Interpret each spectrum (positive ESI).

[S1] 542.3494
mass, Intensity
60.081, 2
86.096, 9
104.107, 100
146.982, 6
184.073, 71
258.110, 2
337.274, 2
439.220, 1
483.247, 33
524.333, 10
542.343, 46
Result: Low-mass fragments fit 104.107 C5H14NO+, 86.096 C5H12N+. Retention time: 792 s.

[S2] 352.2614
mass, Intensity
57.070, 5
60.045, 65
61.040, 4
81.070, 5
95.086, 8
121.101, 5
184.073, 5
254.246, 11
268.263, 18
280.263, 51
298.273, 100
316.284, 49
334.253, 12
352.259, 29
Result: Losses from the precursor: HCl to 316.284. Low-mass fragments fit 121.101 C9H13+, 95.086 C7H11+, 81.070 C6H9+, 60.045 C2H6NO+, 57.070 C4H9+. Retention time: 796 s.

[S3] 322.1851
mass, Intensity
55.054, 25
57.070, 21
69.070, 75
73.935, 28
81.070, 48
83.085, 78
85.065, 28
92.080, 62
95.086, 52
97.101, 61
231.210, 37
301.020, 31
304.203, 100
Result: Best ion formula, uncertain: C14H28NO7+. The call may need more than this one scan. (p = 0.70). Retention time: 797 s.
Peak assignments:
- m/z 55.054 C4H7+
- m/z 57.070 C4H9+
- m/z 69.070 C5H9+
- m/z 81.070 C6H9+
- m/z 83.085 C6H11+
- m/z 85.065 C5H9O+
- m/z 95.086 C7H11+
- m/z 97.101 C7H13+

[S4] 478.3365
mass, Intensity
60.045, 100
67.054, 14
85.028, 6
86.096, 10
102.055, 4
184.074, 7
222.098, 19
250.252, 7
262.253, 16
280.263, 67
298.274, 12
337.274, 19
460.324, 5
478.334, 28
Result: Tentatively the lipid HexCer 18:0;O2 (C24H47NO8, [M+H]+). (p = 0.51). Retention time: 797 s.
Peak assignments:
- m/z 60.045 C2H6NO+
- m/z 67.054 C5H7+
- m/z 85.028 C4H5O2+
- m/z 86.096 C5H12N+
- m/z 102.055 C4H8NO2+
- m/z 250.252 C17H32N+
- m/z 262.253 C18H32N+
- m/z 280.263 C18H34NO+
- m/z 298.274 C18H36NO2+
- m/z 337.274 C21H37O3+
- m/z 478.334 precursor

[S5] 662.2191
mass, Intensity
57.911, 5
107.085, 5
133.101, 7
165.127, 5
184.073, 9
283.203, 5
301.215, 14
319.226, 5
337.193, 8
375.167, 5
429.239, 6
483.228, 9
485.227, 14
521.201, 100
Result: Losses from the precursor: C2H8NO4P to 521.201. Low-mass fragments fit 165.127 C11H17O+, 133.101 C10H13+. Retention time: 798 s.

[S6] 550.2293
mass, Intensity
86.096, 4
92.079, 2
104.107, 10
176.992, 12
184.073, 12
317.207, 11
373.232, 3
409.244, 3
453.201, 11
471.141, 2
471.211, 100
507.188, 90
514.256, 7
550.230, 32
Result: Tentatively COc1cc2cc(c1Cl)NC(=O)C=CC1(C)OC1C(C)C1CC(O)(NC(=O)O1)C(OC)C=CC=C(C)C2 (C27H33ClN2O7, [M+NH4]+). (p = 0.66). Retention time: 799 s.
Peak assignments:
- m/z 86.096 C5H12N+
- m/z 104.107 C5H14NO+
- m/z 184.073 C6H15ClNO3+
- m/z 317.207 C15H29N2O5+
- m/z 453.201 C25H29N2O6+ (loss of C2H8ClNO)
- m/z 471.211 C25H31N2O7+ (loss of C2H6ClN)
- m/z 507.188 C25H32ClN2O7+ (loss of C2H5N)
- m/z 550.230 precursor
Possible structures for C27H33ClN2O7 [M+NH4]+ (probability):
- COc1cc2cc(c1Cl)NC(=O)C=CC1(C)OC1C(C)C1CC(O)(NC(=O)O1)C(OC)C=CC=C(C)C2, p=0.66
- not listed, p=0.34

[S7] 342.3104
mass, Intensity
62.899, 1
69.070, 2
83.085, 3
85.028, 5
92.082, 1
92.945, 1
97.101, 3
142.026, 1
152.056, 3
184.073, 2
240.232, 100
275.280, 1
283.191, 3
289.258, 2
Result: Ranked ion formulas (unconfirmed): C19H40N3O2+ (60% of fragment height). Top candidate: [M+H]+ of C19H39N3O2. If C19H40N3O2+: fragment formulas: 240.232 C15H30NO+, 85.028 C4H5O2+. Retention time: 800 s.

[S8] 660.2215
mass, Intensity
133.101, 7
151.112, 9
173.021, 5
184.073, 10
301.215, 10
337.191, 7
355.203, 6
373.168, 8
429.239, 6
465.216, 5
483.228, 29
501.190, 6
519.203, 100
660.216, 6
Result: Losses from the precursor: C2H8NO4P to 519.203. Low-mass fragments fit 151.112 C10H15O+, 133.101 C10H13+. Retention time: 800 s.

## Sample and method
Source: Homo sapiens
Sample metadata: material: vaginal fluid; method: LC-MS/MS positive, data-dependent MS2 setting IE2
Title: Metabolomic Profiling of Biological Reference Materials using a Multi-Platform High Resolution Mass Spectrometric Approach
Keywords: Metabolomics, Biofluid
MassIVE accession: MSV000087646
